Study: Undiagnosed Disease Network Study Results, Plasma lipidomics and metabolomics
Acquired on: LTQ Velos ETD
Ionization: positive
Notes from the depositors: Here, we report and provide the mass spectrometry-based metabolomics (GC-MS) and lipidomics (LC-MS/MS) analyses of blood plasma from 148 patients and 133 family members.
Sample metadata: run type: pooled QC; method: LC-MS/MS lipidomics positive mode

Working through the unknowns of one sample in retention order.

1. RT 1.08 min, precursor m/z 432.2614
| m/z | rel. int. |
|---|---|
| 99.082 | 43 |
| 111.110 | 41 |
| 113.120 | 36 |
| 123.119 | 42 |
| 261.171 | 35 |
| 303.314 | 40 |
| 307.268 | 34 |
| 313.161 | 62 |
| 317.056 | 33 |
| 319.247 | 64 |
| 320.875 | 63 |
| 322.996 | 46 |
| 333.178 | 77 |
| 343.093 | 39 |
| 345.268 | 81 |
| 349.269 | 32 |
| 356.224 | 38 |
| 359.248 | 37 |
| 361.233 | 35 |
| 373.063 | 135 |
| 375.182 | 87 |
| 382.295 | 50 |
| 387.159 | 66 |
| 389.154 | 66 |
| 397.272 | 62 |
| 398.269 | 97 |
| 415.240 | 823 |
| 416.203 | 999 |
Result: Best ion formula, uncertain: C22H34N5O4+. A better scan would help confirm this.

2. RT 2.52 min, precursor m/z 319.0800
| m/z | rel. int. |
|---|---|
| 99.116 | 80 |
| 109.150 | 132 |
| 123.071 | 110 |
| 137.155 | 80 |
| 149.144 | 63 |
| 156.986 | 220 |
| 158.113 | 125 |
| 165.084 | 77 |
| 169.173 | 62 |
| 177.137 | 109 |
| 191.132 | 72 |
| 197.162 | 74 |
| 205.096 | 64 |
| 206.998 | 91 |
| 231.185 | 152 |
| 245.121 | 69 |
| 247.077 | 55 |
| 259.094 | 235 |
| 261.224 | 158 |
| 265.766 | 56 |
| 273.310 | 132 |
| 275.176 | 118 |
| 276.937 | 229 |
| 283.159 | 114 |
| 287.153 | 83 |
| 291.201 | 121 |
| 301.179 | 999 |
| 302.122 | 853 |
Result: Small ions: 99.116 C7H15+. No confident formula. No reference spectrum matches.

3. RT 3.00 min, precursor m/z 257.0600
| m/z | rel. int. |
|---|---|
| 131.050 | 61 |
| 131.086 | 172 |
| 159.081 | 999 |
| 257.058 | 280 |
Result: Assigned ions: 159.081 C11H11O+, 131.086 C10H11+, 131.050 C9H7O+. Best ion formula, uncertain: C11H14O5P+. Confidence 0.57.

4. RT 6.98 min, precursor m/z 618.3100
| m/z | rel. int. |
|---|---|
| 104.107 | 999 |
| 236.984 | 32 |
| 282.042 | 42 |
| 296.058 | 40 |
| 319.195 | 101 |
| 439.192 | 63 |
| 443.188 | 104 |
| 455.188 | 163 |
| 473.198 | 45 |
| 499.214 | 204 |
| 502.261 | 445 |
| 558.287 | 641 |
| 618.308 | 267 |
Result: Small ions: 104.107 C5H14NO+. Often a marker: 104.107 (choline); isomers are possible. Candidate ion formulas, none certain: C33H48NO8S+ (93% of fragment height). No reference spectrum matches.

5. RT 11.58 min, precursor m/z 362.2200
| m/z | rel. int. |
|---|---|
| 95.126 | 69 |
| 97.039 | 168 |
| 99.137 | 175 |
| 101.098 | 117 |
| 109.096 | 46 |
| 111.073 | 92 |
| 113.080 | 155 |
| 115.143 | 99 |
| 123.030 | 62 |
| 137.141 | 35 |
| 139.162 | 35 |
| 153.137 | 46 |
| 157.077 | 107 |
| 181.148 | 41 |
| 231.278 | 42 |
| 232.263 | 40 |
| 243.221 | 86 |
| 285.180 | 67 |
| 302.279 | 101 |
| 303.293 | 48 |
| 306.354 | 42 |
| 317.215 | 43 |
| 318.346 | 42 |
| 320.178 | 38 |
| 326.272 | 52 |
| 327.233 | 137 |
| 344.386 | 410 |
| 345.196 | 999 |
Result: Small ions: 157.077 C10H9N2+, 97.039 C4H5N2O+. No confident formula. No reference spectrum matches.

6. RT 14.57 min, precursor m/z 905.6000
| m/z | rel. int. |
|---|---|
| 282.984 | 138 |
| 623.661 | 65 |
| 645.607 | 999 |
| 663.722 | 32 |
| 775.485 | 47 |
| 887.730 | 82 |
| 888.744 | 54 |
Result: Best ion formula, uncertain: C50H86N2O10P+.

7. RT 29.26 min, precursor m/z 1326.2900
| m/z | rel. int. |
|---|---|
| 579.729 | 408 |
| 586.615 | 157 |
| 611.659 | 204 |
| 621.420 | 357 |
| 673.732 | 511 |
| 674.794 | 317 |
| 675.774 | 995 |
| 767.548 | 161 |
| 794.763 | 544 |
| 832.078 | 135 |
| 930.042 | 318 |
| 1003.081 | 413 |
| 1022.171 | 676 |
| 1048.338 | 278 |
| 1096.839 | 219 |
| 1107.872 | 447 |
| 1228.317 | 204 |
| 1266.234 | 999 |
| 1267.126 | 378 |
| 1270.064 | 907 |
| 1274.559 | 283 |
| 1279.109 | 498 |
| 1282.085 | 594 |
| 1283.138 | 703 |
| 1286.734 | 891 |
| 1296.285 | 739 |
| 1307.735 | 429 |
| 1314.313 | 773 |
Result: Losses from the precursor: CH2O to 1296.285, H3PO4 to 1228.317. No confident formula. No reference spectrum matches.
